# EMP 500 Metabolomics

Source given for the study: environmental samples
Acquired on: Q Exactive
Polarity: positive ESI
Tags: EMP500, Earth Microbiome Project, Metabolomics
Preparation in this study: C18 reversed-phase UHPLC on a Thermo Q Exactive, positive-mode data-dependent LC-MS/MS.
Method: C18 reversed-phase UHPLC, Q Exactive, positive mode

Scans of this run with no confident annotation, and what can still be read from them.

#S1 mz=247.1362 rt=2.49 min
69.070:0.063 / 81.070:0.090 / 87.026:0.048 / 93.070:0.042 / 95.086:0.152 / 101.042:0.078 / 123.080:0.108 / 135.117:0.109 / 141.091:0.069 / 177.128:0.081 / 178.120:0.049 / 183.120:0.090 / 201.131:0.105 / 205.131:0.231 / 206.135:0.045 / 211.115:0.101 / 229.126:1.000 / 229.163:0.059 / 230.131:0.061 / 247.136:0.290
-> Neutral losses: H2O to 229.126, 2 H2O to 211.115, CH2O2 to 201.131. Best ion formula, uncertain: C12H23O3S+. Confidence 0.82.

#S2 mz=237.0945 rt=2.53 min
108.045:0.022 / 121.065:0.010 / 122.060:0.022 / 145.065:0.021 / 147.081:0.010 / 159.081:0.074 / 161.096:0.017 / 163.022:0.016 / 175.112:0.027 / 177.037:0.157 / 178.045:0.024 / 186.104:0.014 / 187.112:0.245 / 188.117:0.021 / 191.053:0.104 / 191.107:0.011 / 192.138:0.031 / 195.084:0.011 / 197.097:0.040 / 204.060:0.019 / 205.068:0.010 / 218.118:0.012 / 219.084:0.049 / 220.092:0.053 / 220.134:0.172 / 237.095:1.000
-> Neutral losses: H2O to 219.084, C2H6O to 191.053. Best ion formula, uncertain: C13H17O2S+. Confidence 0.62.

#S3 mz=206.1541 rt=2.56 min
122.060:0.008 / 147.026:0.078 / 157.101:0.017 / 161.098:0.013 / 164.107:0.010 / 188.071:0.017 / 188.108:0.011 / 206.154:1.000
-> Neutral losses: C3H6 to 164.107. Best ion formula, uncertain: C13H20NO+. This ion alone may not settle the call.

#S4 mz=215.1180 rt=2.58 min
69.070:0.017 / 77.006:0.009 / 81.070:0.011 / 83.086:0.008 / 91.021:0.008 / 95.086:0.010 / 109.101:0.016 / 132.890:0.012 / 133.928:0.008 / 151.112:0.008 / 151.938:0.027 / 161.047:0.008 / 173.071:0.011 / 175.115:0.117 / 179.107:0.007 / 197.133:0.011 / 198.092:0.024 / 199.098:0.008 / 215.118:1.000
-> Neutral losses: NH3 to 198.092. Low-mass fragments fit 109.101 C8H13+, 95.086 C7H11+, 83.086 C6H11+, 81.070 C6H9+, 69.070 C5H9+. Formula: undetermined. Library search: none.

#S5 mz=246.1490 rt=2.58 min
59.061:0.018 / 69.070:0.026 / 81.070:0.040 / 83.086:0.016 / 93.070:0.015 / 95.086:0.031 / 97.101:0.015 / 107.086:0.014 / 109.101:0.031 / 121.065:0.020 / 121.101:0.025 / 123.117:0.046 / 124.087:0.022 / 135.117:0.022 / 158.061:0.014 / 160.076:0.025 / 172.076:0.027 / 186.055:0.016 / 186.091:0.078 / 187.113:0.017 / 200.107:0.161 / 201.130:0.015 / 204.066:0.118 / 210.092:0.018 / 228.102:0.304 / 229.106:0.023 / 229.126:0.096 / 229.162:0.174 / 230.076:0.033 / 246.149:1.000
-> Neutral losses: C2H6O to 200.107. Best ion formula, uncertain: C15H20NO2+.

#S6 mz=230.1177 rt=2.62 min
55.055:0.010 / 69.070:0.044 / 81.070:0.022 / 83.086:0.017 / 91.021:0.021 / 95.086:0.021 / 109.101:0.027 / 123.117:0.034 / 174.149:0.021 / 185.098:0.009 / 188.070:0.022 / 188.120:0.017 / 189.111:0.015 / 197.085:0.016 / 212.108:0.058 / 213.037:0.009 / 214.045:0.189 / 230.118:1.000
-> Neutral losses: H2O to 212.108, C3H6 to 188.070. Best ion formula, uncertain: C14H16NO2+.

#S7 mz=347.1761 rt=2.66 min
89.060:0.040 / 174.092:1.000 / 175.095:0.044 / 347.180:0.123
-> Best ion formula, uncertain: C22H23N2O2+. Confidence 0.73.

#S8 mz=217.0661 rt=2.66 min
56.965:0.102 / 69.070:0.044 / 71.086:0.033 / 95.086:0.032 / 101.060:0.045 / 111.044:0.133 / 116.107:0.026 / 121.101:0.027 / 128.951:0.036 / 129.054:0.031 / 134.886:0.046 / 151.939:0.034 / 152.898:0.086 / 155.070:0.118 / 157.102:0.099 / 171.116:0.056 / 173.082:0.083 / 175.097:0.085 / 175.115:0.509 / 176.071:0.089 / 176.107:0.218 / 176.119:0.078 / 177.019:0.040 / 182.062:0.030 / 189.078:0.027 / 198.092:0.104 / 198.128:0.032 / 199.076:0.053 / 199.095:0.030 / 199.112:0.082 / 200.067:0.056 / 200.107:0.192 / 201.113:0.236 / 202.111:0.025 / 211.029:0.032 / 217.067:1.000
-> Low-mass fragments fit 111.044 C6H7O2+, 95.086 C7H11+, 71.086 C5H11+, 69.070 C5H9+. Formula: undetermined. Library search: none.

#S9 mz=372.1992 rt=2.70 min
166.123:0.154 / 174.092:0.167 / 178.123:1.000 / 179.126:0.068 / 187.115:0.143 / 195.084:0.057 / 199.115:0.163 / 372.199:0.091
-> Best ion formula, uncertain: C16H31NNaO7+. This ion alone may not settle the call. Confidence 0.70.

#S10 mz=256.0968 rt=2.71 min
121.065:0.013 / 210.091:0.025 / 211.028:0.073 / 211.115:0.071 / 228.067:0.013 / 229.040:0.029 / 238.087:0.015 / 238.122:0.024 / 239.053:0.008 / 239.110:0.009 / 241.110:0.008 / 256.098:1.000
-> Neutral losses: H2O to 238.087, C2H4 to 228.067, CH2O2 to 210.091. Low-mass fragments fit 121.065 C8H9O+. Formula: undetermined. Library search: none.

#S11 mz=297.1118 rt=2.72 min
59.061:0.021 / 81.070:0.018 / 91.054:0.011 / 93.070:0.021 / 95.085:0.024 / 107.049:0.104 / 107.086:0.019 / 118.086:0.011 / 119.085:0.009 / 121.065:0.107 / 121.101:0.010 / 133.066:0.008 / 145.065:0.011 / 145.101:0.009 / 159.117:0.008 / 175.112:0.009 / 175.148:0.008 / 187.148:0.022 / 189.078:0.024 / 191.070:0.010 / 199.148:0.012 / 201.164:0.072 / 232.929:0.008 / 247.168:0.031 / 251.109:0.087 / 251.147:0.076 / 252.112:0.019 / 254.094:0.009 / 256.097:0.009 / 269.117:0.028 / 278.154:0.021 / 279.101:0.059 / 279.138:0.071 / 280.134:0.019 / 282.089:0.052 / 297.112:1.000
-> Neutral losses: H2O to 279.101, CO to 269.117. Composition C18H17O4+; not identified further.

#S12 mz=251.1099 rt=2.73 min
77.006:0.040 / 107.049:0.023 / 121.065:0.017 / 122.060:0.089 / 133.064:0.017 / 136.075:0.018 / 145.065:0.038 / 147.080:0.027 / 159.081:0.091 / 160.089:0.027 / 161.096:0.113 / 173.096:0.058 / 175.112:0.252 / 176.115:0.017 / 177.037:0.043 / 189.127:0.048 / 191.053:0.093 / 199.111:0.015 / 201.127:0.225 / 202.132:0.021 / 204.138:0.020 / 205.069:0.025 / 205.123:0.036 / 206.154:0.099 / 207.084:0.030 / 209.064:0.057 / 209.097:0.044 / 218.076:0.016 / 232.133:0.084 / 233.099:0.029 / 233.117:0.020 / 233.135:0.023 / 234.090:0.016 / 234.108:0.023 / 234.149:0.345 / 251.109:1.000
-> Neutral losses: C3H6 to 209.064. Best ion formula, uncertain: C14H19O2S+. A better scan would help confirm this. Confidence 0.67.

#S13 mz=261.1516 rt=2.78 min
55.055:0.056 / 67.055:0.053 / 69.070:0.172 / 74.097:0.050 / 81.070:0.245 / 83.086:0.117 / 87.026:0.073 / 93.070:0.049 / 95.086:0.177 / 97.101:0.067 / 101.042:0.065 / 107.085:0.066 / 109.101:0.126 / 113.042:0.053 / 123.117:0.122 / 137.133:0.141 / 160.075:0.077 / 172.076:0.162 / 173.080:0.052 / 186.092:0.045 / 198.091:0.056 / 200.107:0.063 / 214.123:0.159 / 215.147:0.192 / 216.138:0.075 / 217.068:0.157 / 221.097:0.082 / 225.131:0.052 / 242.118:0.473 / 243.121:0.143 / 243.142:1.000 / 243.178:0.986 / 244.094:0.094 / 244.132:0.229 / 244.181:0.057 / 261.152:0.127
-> Neutral losses: H2O to 243.142, CH2O2 to 215.147. Low-mass fragments fit 137.133 C10H17+, 123.117 C9H15+, 109.101 C8H13+, 97.101 C7H13+, 95.086 C7H11+, 83.086 C6H11+, 81.070 C6H9+, 69.070 C5H9+. Formula: undetermined. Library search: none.

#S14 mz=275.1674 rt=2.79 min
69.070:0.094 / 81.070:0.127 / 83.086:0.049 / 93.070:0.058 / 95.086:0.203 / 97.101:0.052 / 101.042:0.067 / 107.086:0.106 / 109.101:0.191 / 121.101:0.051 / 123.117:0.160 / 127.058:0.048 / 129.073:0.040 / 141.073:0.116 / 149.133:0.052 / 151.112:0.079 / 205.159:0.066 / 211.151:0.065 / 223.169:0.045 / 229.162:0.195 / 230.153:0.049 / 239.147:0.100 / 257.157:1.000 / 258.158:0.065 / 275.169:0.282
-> Neutral losses: H2O to 257.157, 2 H2O to 239.147, CH2O2 to 229.162. Low-mass fragments fit 123.117 C9H15+, 109.101 C8H13+, 97.101 C7H13+, 95.086 C7H11+, 81.070 C6H9+, 69.070 C5H9+. Ranked ion formulas (unconfirmed): C14H27O3S+ 0.76. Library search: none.

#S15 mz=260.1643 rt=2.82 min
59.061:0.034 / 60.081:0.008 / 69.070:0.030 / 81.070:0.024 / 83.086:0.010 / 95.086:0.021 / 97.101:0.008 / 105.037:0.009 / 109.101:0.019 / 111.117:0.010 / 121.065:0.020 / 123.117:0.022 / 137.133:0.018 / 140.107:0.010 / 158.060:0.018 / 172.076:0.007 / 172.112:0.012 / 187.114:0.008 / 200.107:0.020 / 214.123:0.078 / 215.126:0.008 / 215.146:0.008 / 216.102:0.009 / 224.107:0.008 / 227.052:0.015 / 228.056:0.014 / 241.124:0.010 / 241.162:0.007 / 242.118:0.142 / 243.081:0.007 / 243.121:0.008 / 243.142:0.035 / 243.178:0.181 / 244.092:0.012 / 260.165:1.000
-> Neutral losses: C2H6O to 214.123. Low-mass fragments fit 172.112 C12H14N+, 137.133 C10H17+, 123.117 C9H15+, 109.101 C8H13+, 95.086 C7H11+, 81.070 C6H9+, 69.070 C5H9+, 59.061 C2H7N2+. Formula: undetermined. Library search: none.
